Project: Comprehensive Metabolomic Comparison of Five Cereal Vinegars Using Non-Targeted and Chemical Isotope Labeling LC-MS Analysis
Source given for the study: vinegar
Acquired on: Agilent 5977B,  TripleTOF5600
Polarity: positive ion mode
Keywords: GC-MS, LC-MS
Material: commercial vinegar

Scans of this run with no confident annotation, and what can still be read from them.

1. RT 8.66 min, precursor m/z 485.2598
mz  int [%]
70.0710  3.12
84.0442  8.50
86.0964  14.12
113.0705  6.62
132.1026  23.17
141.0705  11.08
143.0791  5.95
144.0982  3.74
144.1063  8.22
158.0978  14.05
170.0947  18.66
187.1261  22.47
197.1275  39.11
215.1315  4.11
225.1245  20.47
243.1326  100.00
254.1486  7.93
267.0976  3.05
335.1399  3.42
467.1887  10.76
Ion formula probably C22H37N4O8+. Estimated probability 0.90.
Annotated peaks: 84.0442 C4H6NO+ | 86.0964 C5H12N+ | 113.0705 C5H9N2O+ | 132.1026 C6H14NO2+ | 141.0705 C11H9+ | 197.1275 C10H17N2O2+ | 225.1245 C11H17N2O3+ | 243.1326 C11H19N2O4+ | 254.1486 C12H20N3O3+

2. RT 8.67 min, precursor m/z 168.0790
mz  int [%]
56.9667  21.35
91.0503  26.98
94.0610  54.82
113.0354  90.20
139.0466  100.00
The ion is C12H10N+. May be an in-source fragment.

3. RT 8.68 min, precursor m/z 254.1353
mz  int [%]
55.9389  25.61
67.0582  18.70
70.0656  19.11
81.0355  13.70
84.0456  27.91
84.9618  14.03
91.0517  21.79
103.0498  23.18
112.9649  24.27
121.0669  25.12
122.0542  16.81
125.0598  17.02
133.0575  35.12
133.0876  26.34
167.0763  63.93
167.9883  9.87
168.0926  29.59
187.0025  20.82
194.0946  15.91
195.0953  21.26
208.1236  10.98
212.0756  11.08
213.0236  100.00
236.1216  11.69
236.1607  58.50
Small ions: 103.0498 C3H7N2O2+, 84.0456 C4H6NO+, 70.0656 C4H8N+. No formula scored well. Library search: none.
